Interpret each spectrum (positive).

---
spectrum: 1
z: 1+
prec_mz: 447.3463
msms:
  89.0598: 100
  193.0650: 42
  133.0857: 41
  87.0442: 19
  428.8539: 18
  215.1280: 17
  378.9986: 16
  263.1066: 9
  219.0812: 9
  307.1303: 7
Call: Tentative composition C28H47O4+. Estimated probability 0.66. Retention 190 s.
Peak assignments: 215.1280 C11H19O4+; 87.0442 C4H7O2+

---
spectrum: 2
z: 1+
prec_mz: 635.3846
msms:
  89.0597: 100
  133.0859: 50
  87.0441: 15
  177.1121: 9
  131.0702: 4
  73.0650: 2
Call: [M+H]+ of C28H58O15, probably HO-PEG14-OH, OCCOCCOCCOCCOCCOCCOCCOCCOCCOCCOCCOCCOCCOCCO. Likely class: Organooxygen compounds. Estimated probability 0.83. Retention 187 s.
Ranked candidates for C28H58O15 [M+H]+: HO-PEG14-OH, OCCOCCOCCOCCOCCOCCOCCOCCOCCOCCOCCOCCOCCOCCO, p=0.83; other, p=0.17
Peak assignments: 177.1121 C8H17O4+ from *CCOCCOCCOCCO; 131.0702 C6H11O3+; 89.0597 C4H9O2+ from *CCOCCO; 87.0441 C4H7O2+

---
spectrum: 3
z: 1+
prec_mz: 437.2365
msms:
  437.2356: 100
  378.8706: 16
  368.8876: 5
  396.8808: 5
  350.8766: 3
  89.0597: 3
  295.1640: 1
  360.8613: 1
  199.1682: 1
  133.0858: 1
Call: The ion is C18H38NaO10+. This ion alone may not settle the call. Retention 186 s.

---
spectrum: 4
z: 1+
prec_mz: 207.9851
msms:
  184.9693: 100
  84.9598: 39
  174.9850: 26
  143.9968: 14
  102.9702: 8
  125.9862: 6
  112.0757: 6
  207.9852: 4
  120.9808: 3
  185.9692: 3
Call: Reads as inorganic or metal-containing ion. Estimated probability 0.80. Retention 184 s.

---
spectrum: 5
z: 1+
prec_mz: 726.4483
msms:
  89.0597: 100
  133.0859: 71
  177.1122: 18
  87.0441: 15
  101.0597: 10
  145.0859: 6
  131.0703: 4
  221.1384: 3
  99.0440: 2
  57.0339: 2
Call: Likely formula C31H64O17 ([M+NH4]+, ion C31H68NO17+). Likely class: Glycerolipids. Estimated probability 0.81. Retention 184 s.
Ranked candidates for C31H64O17 [M+NH4]+: OCCOCCOCCOCCOCCOCCOCCOCC(O)COCCOCCOCCOCCOCCOCCOCCO (in silico), p=0.07; OCCOCCOCCOCCOCCOCCOCCOCCOCC(O)COCCOCCOCCOCCOCCOCCO (in silico), p=0.03; other, p=0.90
Peak assignments: 177.1122 C8H17O4+; 145.0859 C7H13O3+; 101.0597 C5H9O2+; 89.0597 C4H9O2+; 87.0441 C4H7O2+

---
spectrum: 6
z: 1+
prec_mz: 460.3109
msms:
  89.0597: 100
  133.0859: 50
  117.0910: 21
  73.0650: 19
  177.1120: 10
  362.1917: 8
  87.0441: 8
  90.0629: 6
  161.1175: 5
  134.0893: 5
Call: [M+NH4]+ of C20H42O10, probably PEG-10EO, CCOCCOCCOCCOCCOCCOCCOCCOCCOCCO. Likely class: Organooxygen compounds. Estimated probability 0.73. Retention 190 s.
Ranked candidates for C20H42O10 [M+NH4]+: PEG-10EO, CCOCCOCCOCCOCCOCCOCCOCCOCCOCCO, p=0.73; other, p=0.27
Peak assignments: 177.1120 C8H17O4+; 161.1175 C8H17O3+ from *CCOCCOCCOCC; 117.0910 C6H13O2+ from *CCOCCOCC; 89.0597 C4H9O2+; 87.0441 C4H7O2+; 73.0650 C4H9O+ from *CCOCC

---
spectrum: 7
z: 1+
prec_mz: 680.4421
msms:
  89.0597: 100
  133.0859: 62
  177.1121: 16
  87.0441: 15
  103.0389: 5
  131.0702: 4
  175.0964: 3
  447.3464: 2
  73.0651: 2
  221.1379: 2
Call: Likely formula C30H62O15 ([M+NH4]+, ion C30H66NO15+). Likely class: Organooxygen compounds. Estimated probability 0.87. Retention 187 s.
Ranked candidates for C30H62O15 [M+NH4]+: CCOCCOCCOCCOCCOCCOCCOCCOCCOCCOCCOCCOCCOCCOCCO, p=0.43; OCCOCCOCCOCCOCCOCCOCCCCOCCOCCOCCOCCOCCOCCOCCO, p=0.17; other, p=0.40
Peak assignments: 177.1121 C8H17O4+; 131.0702 C6H11O3+; 103.0389 C4H7O3+; 89.0597 C4H9O2+; 87.0441 C4H7O2+

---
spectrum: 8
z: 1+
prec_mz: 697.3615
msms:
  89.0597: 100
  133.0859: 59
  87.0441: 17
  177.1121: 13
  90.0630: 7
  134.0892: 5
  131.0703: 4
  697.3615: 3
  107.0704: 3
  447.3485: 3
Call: Tentative composition C32H57O16+. A better scan would help confirm this. Estimated probability 0.64. Retention 186 s.
Peak assignments: 697.3615 C32H57O16+ precursor; 177.1121 C8H17O4+; 89.0597 C4H9O2+; 87.0441 C4H7O2+

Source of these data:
Organism: Homo sapiens
Acquired on: Q Exactive
Study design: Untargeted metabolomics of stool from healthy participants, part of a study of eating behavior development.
Run details: method: C18 RP-UHPLC, Q Exactive, positive mode; clinical group: healthy; extract: ethanol-water (9:1); material: stool
Study: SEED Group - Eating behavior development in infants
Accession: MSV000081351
